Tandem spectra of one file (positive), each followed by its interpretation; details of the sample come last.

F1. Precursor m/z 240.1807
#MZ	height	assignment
195.123	100	C8H19O5+ (loss of C2H7N)
89.060	53	C4H9O2+
133.086	29
222.077	27
137.080	21
183.084	16
222.113	15
136.076	14
194.081	13
196.134	13
166.058	12
87.044	11	C4H7O2+
194.101	10
177.112	9	C8H17O4+ (loss of C2H9NO)
204.103	9
176.071	8
181.050	8
222.150	7
138.055	7
84.081	7	C5H10N+
107.070	7	C4H11O3+
110.060	7	C6H8NO+
70.065	7	C4H8N+
178.050	7
164.107	6
222.131	6
126.055	6
165.055	6
Interpretation: Ion formula probably C10H26NO5+. Estimated probability 0.53. Retention 0.5 min.

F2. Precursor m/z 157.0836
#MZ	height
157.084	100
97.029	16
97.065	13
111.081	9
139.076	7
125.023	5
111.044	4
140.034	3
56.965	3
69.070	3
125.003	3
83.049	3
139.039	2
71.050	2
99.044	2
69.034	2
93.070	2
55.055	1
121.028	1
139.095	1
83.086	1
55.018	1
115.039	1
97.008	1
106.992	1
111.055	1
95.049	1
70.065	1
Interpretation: Ion formula probably C6H14NaO3+. The call may need more than this one scan. Retention 0.5 min.

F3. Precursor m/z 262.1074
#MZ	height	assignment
262.108	100	C14H16NO4+ (precursor)
85.028	22	C4H5O2+
216.123	21
91.054	14	C7H7+
156.081	12	C11H10N+
130.065	12	C9H8N+
198.092	9	C13H12NO+ (loss of CH2O2 + H2O)
216.103	6
120.081	6	C8H10N+
95.061	5
200.119	5
108.045	4	C6H6NO+
70.066	4	C4H8N+
103.039	4	C4H7O3+
216.033	4
108.082	4	C7H10N+
210.080	4
230.081	3	C13H12NO3+ (loss of CH4O)
168.892	3
130.051	3	C5H8NO3+
Interpretation: Ion formula probably C14H16NO4+. Estimated probability 0.70. Retention 0.5 min.
Chance of each structure for C14H15NO4 [M+H]+: 2-(1H-indol-3-ylmethyl)pentanedioic acid, O=C(O)CCC(Cc1c[nH]c2ccccc12)C(=O)O 22%; 2-[[(E)-3-phenylprop-2-enylidene]amino]pentanedioic acid, O=C(O)CCC(N=CC=Cc1ccccc1)C(=O)O 4%; something else 74%

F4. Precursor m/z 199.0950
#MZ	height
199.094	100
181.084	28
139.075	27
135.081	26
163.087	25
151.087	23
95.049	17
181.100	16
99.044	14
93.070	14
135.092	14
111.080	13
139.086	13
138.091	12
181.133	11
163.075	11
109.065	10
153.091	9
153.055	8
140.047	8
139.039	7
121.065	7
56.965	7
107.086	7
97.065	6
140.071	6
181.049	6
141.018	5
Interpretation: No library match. No formula scored well. Losses from the precursor: H2O to 181.084. Low-mass fragments fit 153.091 C9H13O2+, 153.055 C8H9O3+, 151.087 C8H11N2O+, 141.018 C6H5O4+, 140.071 C7H10NO2+, 139.086 C7H11N2O+, 139.039 C7H7O3+, 138.091 C8H12NO+, 135.092 C8H11N2+, 135.081 C9H11O+, 121.065 C8H9O+, 111.080 C7H11O+, 109.065 C7H9O+, 107.086 C8H11+, 99.044 C5H7O2+, 97.065 C6H9O+, 95.049 C6H7O+, 93.070 C7H9+. Retention 0.5 min.

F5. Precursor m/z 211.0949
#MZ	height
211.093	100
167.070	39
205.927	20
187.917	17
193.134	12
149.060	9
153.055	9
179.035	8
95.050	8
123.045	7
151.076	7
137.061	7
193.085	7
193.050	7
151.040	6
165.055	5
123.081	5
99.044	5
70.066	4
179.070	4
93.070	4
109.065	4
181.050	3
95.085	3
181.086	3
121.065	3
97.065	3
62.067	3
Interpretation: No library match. No formula scored well. Losses from the precursor: H2O to 193.085. Low-mass fragments fit 167.070 C9H11O3+, 153.055 C8H9O3+, 123.081 C8H11O+, 121.065 C8H9O+, 109.065 C7H9O+, 99.044 C5H7O2+, 97.065 C6H9O+, 95.085 C7H11+, 70.066 C4H8N+. Retention 0.6 min.

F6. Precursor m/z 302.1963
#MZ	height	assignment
102.091	100	C5H12NO+
302.197	87	C15H28NO5+ (precursor)
284.113	45
168.066	35
123.117	29	C9H15+
110.072	20
202.108	18	C9H16NO4+
266.103	17
169.073	13	C8H11NO3+•
224.092	11
151.039	10	C8H7O3+
123.044	7	C7H7O2+
62.060	7	C2H8NO+
170.080	7	C8H12NO3+
108.045	7	C6H6NO+
187.028	6
162.076	6	C6H12NO4+
259.135	6
81.070	6	C6H9+
140.034	4	C6H6NO3+
139.039	4	C7H7O3+
182.082	4
Interpretation: [M+H]+ of C15H27NO5; best candidate, uncertain: CC1(C)CC(OC(=O)CCC(=O)O)CC(C)(C)N1CCO. This scan alone may not settle the call. Estimated probability 0.59. Retention 0.6 min.
Chance of each structure for C15H27NO5 [M+H]+: CC1(C)CC(OC(=O)CCC(=O)O)CC(C)(C)N1CCO 59%; CC1(C)CC(O)CC(C)(C)N1CCOC(=O)CCC(=O)O 4%; CCON1C(C)(C)CC(OC(=O)CCC(=O)O)CC1(C)C 3%; CC(O)N1C(C)(C)CC(OC(=O)CCC(=O)O)CC1(C)C 3%; something else 31%

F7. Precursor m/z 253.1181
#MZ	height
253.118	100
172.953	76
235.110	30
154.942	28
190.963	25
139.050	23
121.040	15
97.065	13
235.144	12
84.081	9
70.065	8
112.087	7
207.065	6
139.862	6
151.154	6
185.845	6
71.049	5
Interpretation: Ion formula C12H17N2O4+; adduct and structure open. This scan alone may not settle the call. Retention 0.6 min.

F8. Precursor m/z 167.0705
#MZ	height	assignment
167.070	100	C9H11O3+ (precursor)
109.065	20	C7H9O+ (loss of C2H2O2)
107.086	16
125.096	13
121.065	12	C8H9O+ (loss of CH2O2)
149.096	12
149.060	11	C9H9O2+ (loss of H2O)
125.060	11	C7H9O2+ (loss of C2H2O)
121.084	8
81.070	8	C6H9+ (loss of C3H2O3)
93.070	8	C7H9+ (loss of C2H2O3)
123.044	7	C7H7O2+ (loss of C2H4O)
79.054	7	C6H7+ (loss of C3H4O3)
107.049	7	C7H7O+ (loss of C2H4O2)
139.076	6	C8H11O2+ (loss of CO)
121.101	6
97.065	4	C6H9O+ (loss of C3H2O2)
131.086	4
123.080	4	C8H11O+ (loss of CO2)
97.101	4
124.052	4	C7H8O2+•
95.049	3	C6H7O+ (loss of C3H4O2)
91.054	3	C7H7+ (loss of C2H4O3)
152.047	2	C8H8O3+•
84.960	2
111.080	2	C7H11O+ (loss of C2O2)
95.085	2	C7H11+ (loss of C2O3)
55.018	2	C3H3O+
Interpretation: C9H11O3+; most likely C9H10O3 as [M+H]+. No structure assigned. Estimated probability 0.80. Retention 0.6 min.

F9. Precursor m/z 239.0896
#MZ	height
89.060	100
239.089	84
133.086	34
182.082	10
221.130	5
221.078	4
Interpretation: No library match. Ranked ion formulas (unconfirmed): C10H16NaO5+ (58% of fragment height). Low-mass fragments fit 133.086 C6H13O3+, 89.060 C4H9O2+. Retention 0.6 min.

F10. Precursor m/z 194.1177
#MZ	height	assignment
194.118	100	C11H16NO2+ (precursor)
135.044	41	C8H7O2+ (loss of C3H9N)
58.066	13	C3H8N+
188.925	8
107.049	3	C7H7O+ (loss of C4H9NO)
176.107	3	C11H14NO+ (loss of H2O)
176.071	2
148.076	2	C9H10NO+ (loss of C2H6O)
170.914	2
Interpretation: [M]+ of C11H16NO2; a weak lead is (4-carboxyphenyl)methyl-trimethylazanium, C[N+](C)(C)Cc1ccc(C(=O)O)cc1 or something close to it. Estimated probability 0.52. Retention 0.6 min.
Chance of each structure for C11H16NO2 [M]+: (4-carboxyphenyl)methyl-trimethylazanium, C[N+](C)(C)Cc1ccc(C(=O)O)cc1 49%; (3-carboxyphenyl)methyl-trimethylazanium, C[N+](C)(C)Cc1cccc(C(=O)O)c1 6%; something else 45%

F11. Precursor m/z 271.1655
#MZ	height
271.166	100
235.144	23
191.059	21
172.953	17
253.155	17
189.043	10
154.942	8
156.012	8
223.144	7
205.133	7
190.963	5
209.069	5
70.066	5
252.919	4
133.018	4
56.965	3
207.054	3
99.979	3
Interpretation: Ion formula probably C13H23N2O4+. Retention 0.7 min.

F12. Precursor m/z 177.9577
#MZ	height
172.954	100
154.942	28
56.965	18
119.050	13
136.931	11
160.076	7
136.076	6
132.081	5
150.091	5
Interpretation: Reads as inorganic or metal-containing ion. Estimated probability 0.80. Retention 0.7 min.

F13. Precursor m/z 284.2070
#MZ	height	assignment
239.149	100	C10H23O6+ (loss of C2H7N)
89.060	70	C4H9O2+
133.086	58	C6H13O3+
177.113	9
151.097	6	C6H15O4+
180.066	5
Interpretation: [M+NH4]+ of C12H26O6; best candidate, uncertain: 3,6,9,12,15-Pentaoxaheptadecan-1-ol, CCOCCOCCOCCOCCOCCO. Class: Organooxygen compounds. Estimated probability 0.55. Retention 0.7 min.
Chance of each structure for C12H26O6 [M+NH4]+: 3,6,9,12,15-Pentaoxaheptadecan-1-ol, CCOCCOCCOCCOCCOCCO 55%; something else 45%

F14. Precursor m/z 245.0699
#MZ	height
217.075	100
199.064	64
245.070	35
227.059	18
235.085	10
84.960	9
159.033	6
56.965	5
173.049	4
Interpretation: Reads as metal adduct ion. Estimated probability 0.85. Retention 0.7 min.

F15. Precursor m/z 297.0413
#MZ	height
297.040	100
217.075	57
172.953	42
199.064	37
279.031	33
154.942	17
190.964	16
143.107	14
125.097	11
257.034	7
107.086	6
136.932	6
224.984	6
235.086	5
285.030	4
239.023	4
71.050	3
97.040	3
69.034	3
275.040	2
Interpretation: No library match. No formula scored well. Losses from the precursor: H2O to 279.031, HPO3 to 217.075, H3PO4 to 199.064. Low-mass fragments fit 107.086 C8H11+, 97.040 C4H5N2O+. Retention 0.7 min.

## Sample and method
Organism or sample type: Homo sapiens
MS platform: Q Exactive
Preparation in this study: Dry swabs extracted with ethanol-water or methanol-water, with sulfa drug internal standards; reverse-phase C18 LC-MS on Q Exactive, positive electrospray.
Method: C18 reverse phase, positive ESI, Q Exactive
Treatment: bacteriophage therapy with antibiotics
Material: saliva swab
Extract: methanol-water (4:1)
Time: day 14
Clinical group: Staphylococcus aureus device infection
Dataset: Bacteriophage
